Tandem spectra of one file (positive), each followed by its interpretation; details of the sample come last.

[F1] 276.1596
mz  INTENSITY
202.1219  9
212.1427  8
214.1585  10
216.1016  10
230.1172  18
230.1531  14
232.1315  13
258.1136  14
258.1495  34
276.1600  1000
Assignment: Composition C16H22NO3+; not identified further. This scan alone may not settle the call. RT 39 s.

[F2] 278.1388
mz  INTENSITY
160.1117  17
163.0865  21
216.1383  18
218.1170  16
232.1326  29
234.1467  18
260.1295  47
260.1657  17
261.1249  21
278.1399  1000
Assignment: Composition C15H20NO4+; not identified further. This scan alone may not settle the call. RT 37 s.

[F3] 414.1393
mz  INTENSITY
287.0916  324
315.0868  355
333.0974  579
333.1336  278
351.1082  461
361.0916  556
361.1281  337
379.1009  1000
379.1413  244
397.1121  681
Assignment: Ion C18H24NO10+, likely [M+NH4]+ of C18H20O10; structure open. RT 42 s.

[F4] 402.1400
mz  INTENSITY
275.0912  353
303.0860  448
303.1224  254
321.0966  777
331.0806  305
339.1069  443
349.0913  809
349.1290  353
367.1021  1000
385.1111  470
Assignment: Ion C17H24NO10+, likely [M+NH4]+ of C17H20O10; structure open. RT 41 s.

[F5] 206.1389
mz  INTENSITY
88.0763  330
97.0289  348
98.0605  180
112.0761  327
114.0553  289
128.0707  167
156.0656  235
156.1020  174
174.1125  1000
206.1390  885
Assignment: Tentatively 4-(dimethylamino)-2-methoxy-6-methyloxane-3,5-diol, COC1OC(C)C(O)C(N(C)C)C1O or a related isomer (C9H19NO4, [M+H]+). (p = 0.51). RT 51 s.
Peak formulas, by exact mass: 88.0763 C4H10NO+; 97.0289 C5H5O2+; 98.0605 C5H8NO+; 112.0761 C6H10NO+ (loss of C3H10O3); 128.0707 C6H10NO2+ (loss of C3H10O2); 156.1020 C8H14NO2+ (loss of CH6O2); 174.1125 C8H16NO3+ (loss of CH4O); 206.1390 precursor
Structure candidates for C9H19NO4 [M+H]+, most likely first: 0.18 4-(dimethylamino)-2-methoxy-6-methyloxane-3,5-diol, COC1OC(C)C(O)C(N(C)C)C1O; 0.82 not listed

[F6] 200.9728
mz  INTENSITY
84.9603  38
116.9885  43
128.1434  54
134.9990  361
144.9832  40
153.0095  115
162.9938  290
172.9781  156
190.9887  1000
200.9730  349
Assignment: Probably not a sample metabolite as such: calcium adduct ion, CaC8H3NO3+. (p = 0.88). RT 32 s.

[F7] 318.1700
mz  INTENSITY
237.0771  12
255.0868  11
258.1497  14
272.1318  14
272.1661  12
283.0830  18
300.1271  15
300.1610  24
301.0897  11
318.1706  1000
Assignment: Composition C18H24NO4+; not identified further. RT 41 s.

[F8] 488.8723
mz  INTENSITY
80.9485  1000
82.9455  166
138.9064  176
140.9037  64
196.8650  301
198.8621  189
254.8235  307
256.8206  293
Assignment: Reads as inorganic or metal-containing ion. (p = 0.80). RT 35 s.

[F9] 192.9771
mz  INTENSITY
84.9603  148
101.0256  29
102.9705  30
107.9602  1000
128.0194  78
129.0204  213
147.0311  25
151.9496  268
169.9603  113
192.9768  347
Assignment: Probably not a sample metabolite as such: calcium adduct ion, CaC3H4N3O3Na+. (p = 0.76). RT 32 s.

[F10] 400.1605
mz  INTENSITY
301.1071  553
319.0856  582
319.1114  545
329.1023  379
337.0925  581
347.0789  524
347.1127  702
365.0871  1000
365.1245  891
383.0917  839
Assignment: Ion C18H26NO9+, likely [M+NH4]+ of C18H22O9; structure open. (p = 0.93). RT 43 s.
Peak formulas, by exact mass: 301.1071 C17H17O5+ (loss of CH9NO4); 329.1023 C18H17O6+ (loss of H9NO3); 337.0925 C16H17O8+ (loss of C2H9NO); 347.1127 C18H19O7+ (loss of 2 H2O + NH3); 365.1245 C18H21O8+ (loss of H2O + NH3)

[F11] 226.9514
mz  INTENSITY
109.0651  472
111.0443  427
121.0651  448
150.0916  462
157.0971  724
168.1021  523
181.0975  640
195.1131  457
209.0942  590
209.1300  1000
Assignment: Reads as inorganic or metal-containing ion. This scan alone may not settle the call. (p = 0.78). RT 36 s.

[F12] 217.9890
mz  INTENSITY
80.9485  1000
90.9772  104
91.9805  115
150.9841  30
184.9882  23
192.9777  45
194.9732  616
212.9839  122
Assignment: Reads as inorganic or metal-containing ion. (p = 0.80). RT 34 s.

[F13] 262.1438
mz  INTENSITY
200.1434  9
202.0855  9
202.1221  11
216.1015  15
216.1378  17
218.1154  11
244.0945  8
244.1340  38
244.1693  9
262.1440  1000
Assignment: Composition C15H20NO3+; not identified further. This scan alone may not settle the call. RT 38 s.

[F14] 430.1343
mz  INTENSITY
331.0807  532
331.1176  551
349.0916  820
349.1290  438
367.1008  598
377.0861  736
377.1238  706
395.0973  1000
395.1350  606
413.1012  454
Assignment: Ion C18H24NO11+, likely [M+NH4]+ of C18H20O11; structure open. RT 41 s.

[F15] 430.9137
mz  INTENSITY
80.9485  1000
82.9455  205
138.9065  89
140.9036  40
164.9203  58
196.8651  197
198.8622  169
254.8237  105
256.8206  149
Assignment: Reads as inorganic or metal-containing ion. (p = 0.80). RT 35 s.

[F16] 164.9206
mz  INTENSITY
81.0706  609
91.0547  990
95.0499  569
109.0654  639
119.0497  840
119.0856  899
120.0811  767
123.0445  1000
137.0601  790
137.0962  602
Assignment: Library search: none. Formula: undetermined. RT 37 s.

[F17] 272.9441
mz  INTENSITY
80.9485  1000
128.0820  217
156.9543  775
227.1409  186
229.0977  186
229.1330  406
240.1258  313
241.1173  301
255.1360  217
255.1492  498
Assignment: Reads as inorganic or metal-containing ion. This scan alone may not settle the call. (p = 0.78). RT 36 s.

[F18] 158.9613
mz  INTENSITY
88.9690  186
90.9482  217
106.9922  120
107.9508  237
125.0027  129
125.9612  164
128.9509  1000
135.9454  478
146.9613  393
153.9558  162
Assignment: Reads as inorganic or metal-containing ion. (p = 0.80). RT 30 s.

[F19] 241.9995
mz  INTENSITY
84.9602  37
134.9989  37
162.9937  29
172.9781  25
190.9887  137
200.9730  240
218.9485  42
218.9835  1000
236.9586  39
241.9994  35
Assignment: Reads as inorganic or metal-containing ion. (p = 0.80). RT 33 s.

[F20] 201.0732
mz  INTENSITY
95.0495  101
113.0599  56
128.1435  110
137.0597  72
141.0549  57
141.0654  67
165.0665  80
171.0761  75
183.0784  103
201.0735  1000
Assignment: Tentative composition C7H14NaO5+. RT 53 s.

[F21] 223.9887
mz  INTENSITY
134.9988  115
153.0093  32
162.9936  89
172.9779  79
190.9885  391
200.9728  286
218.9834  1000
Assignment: Reads as metal adduct ion. (p = 0.58). RT 32 s.

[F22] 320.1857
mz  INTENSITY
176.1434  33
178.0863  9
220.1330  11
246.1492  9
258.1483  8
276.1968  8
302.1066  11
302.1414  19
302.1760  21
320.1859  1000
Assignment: Ion C18H26NO4+, likely [M+H]+ of C18H25NO4; structure open. (p = 0.87). RT 40 s.
Peak formulas, by exact mass: 176.1434 C12H18N+; 178.0863 C10H12NO2+; 220.1330 C13H18NO2+; 246.1492 C15H20NO2+ (loss of C3H6O2); 276.1968 C17H26NO2+ (loss of CO2); 302.1760 C18H24NO3+ (loss of H2O); 320.1859 precursor
Structure candidates for C18H25NO4 [M+H]+, most likely first: 0.21 CC1=CC2(CCCCN3C(C4CC(C)C(=O)O4)CCC32)OC1=O; 0.79 not listed

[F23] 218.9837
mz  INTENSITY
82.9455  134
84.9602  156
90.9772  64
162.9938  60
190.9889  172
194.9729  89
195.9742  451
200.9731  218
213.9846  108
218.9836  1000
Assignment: Reads as inorganic or metal-containing ion. (p = 0.80). RT 33 s.

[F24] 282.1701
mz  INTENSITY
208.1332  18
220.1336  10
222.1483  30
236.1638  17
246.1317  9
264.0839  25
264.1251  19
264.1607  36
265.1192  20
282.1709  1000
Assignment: Ion C15H24NO4+, likely [M+H]+ of C15H23NO4; structure open. (p = 0.71). RT 40 s.
Peak formulas, by exact mass: 208.1332 C12H18NO2+ (loss of C3H6O2); 220.1336 C13H18NO2+ (loss of C2H6O2); 264.1607 C15H22NO3+ (loss of H2O); 282.1709 precursor

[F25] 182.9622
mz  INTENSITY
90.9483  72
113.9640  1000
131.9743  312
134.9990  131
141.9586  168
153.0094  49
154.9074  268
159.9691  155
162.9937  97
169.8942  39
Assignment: Reads as inorganic or metal-containing ion. This scan alone may not settle the call. (p = 0.78). RT 32 s.

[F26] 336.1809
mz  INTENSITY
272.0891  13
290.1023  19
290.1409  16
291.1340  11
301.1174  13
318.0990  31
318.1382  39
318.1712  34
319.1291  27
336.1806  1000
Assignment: Tentative composition C18H26NO5+. This scan alone may not settle the call. RT 39 s.

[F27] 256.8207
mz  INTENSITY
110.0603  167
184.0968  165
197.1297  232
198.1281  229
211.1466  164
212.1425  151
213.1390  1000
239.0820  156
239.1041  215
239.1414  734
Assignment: Reads as inorganic or metal-containing ion. This scan alone may not settle the call. (p = 0.78). RT 37 s.

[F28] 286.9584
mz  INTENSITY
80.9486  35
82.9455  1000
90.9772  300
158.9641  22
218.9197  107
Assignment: Reads as inorganic or metal-containing ion. (p = 0.80). RT 34 s.

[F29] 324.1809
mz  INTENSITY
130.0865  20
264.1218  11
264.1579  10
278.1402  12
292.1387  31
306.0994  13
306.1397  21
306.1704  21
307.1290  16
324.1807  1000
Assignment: Tentative composition C17H26NO5+. This ion alone may not settle the call. RT 38 s.

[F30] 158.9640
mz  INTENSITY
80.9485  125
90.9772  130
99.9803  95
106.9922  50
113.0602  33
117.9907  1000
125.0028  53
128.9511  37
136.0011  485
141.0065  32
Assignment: Reads as inorganic or metal-containing ion. This scan alone may not settle the call. (p = 0.78). RT 35 s.

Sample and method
Source given for the study: environmental samples
Instrument: Q Exactive
Preparation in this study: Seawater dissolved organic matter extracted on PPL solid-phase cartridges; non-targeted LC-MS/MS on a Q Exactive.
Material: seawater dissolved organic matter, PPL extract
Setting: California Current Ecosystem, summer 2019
Extract: PPL solid-phase extraction
Dataset: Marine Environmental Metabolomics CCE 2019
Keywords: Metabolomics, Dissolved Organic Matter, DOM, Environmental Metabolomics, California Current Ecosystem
